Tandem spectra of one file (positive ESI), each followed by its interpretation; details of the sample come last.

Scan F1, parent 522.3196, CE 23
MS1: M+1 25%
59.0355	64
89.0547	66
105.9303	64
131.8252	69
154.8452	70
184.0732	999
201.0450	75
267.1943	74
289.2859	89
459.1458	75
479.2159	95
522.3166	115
Ion formula probably C25H49NO8P+. Likely class: Glycerophospholipids. A better scan would help confirm this. Retention 3.7 min.
Annotated peaks: 522.3166: precursor; 184.0732: C5H15NO4P+

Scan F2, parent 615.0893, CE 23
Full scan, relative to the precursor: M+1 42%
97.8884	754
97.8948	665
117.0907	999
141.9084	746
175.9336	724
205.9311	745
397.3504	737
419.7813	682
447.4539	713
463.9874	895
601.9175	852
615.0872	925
Ion formula probably C30H24KO12+. This ion alone may not settle the call. Much of the strong signal is not assigned to this ion. Retention 2.3 min.

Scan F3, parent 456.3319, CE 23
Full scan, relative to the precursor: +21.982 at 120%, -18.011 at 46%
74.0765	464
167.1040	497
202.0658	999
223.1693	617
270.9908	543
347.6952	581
Ion formula probably C25H46NO6+. Much of the strong signal is not assigned to this ion. Retention 2.6 min.

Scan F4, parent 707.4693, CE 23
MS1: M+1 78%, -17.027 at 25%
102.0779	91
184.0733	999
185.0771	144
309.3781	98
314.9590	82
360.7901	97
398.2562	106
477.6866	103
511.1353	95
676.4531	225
Likely the lipid PS 30:1 (C36H68NO10P, [M+H]+). What was isolated is the M+1 isotope of that ion. Retention 5.3 min.

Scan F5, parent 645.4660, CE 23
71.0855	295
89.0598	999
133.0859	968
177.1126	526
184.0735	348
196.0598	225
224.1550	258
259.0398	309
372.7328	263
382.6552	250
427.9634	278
Unknown. Retention 5.0 min.

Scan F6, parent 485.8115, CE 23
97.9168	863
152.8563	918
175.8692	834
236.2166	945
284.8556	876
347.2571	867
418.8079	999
Reads as inorganic or metal-containing ion. Retention 0.3 min.

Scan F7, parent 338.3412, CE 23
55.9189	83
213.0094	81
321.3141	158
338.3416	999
Ion formula probably C22H44NO+. Retention 4.5 min.

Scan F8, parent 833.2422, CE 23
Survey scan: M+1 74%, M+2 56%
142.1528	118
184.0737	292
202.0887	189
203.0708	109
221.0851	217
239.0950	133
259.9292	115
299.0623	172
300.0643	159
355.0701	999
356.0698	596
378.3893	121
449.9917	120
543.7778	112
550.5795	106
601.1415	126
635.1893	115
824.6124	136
Reads as siloxane background ion. Retention 5.1 min.

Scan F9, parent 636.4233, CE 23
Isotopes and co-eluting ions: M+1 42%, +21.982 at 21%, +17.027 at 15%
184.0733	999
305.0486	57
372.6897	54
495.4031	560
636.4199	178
Ion formula probably C32H63NO9P+. Likely class: Glycerophospholipids. Retention 5.3 min.
Annotated peaks: 636.4199: precursor; 495.4031: C30H55O5+; 184.0733: C5H15NO4P+

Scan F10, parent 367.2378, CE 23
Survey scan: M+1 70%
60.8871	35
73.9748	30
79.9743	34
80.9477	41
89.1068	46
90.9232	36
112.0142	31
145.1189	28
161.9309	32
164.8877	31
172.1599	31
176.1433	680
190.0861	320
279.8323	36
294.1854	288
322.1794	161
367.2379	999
Mass differences fit C2H7N to 322.1794. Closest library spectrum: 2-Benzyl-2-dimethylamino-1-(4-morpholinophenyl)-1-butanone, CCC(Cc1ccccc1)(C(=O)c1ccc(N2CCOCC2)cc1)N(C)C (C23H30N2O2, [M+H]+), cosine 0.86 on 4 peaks; too weak to name it. Retention 2.4 min.

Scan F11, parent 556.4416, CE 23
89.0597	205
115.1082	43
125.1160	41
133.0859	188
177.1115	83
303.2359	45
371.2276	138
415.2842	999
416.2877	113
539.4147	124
Ion formula C28H62NO9+; adduct and structure open. Much of the strong signal is not assigned to this ion. The spectrum may be mixed. Retention 4.6 min.

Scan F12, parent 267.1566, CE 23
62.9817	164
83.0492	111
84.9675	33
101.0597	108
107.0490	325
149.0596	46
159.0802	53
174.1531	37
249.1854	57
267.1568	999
No confident match or formula. The spectrum may be mixed. Retention 1.9 min.

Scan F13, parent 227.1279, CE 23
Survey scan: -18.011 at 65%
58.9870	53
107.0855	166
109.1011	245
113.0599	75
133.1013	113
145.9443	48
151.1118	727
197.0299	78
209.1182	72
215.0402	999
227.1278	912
C12H19O4+; most likely C12H18O4 as [M+H]+. No structure assigned. Retention 2.2 min.
Ranked candidates for C12H18O4 [M+H]+: CC1(OCC(=O)O)CC2C(CC1=O)C2(C)C 12%; not listed 88%
Annotated peaks: 227.1278: precursor; 151.1118: C10H15O+ (C2H4O3 lost); 133.1013: C10H13+ (C2H6O4 lost); 113.0599: C6H9O2+; 109.1011: C8H13+; 107.0855: C8H11+

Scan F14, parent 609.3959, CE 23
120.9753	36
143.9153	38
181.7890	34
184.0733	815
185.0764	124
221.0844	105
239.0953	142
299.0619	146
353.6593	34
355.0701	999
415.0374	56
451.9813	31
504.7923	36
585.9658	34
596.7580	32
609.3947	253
Reads as siloxane background ion. Retention 4.5 min.

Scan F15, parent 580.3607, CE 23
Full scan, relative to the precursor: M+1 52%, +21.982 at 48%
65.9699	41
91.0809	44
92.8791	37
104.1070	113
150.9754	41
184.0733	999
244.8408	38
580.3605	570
Ion formula probably C28H55NO9P+. A better scan would help confirm this. Retention 4.6 min.
Annotated peaks: 580.3605: precursor; 184.0733: C5H15NO4P+; 104.1070: C5H14NO+

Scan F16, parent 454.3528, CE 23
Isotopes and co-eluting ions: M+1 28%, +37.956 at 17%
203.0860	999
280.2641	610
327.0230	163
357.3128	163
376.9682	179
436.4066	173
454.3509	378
Candidate ion formulas, none certain: C26H48NO5+ (52% of fragment height). Retention 2.9 min.

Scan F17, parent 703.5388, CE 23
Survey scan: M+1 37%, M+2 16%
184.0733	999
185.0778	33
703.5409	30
A weak lead: SM 33:2;O3, C38H75N2O7P, [M+H]+. Retention 5.2 min.
Annotated peaks: 703.5409: precursor; 184.0733: C5H15NO4P+

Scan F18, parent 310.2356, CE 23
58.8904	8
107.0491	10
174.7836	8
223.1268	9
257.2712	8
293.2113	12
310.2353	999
Ion formula probably C16H33NNaO3+. This ion alone may not settle the call. Retention 1.9 min.

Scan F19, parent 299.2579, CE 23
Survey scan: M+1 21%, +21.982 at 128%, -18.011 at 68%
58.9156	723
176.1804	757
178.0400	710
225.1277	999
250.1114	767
Ion formula probably C18H35O3+. This ion alone may not settle the call. Retention 4.3 min.

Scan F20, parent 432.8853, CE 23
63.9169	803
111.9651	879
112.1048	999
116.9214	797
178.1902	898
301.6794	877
Reads as inorganic or metal-containing ion. Retention 0.9 min.

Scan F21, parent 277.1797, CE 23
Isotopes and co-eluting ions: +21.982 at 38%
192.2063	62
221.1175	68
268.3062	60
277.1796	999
Ion formula probably C17H25O3+. Retention 4.7 min.

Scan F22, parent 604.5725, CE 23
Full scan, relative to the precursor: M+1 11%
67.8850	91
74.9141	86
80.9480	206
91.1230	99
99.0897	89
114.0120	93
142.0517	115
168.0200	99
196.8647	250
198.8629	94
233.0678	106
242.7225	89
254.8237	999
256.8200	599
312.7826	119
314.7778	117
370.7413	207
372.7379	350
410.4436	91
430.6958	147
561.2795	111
Reads as inorganic or metal-containing ion. Retention 1.5 min.

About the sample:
Source: Homo sapiens
Acquired on: Thermo Orbitrap Exploris 240
Study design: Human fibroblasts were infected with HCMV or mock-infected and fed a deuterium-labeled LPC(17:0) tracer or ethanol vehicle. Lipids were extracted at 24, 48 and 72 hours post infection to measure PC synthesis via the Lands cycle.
Sample metadata: treatment: mock infection; time: 48 hours post infection; strain: HFF-hTERT fibroblasts; material: cultured fibroblast cells; chromatography: Reversed phase; Phenomenex Kinetex C18 (100 x 2.1mm,2.6um)
Data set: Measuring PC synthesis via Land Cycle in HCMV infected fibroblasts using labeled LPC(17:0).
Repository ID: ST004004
